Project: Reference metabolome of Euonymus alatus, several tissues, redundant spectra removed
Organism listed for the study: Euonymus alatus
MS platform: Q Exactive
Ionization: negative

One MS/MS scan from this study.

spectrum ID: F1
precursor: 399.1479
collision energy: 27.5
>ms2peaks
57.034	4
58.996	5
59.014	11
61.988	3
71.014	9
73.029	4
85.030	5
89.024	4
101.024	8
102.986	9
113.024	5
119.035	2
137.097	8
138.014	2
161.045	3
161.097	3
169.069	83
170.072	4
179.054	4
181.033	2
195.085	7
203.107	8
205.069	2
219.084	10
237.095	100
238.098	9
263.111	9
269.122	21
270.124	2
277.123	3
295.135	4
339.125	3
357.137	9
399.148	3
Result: Precursor loses C6H10O5 to 237.095, C6H12O6 to 219.084. Fragments with one fitting formula: 137.097 C9H13O-, 101.024 C4H5O3-, 71.014 C3H3O2-, 59.014 C2H3O2-.
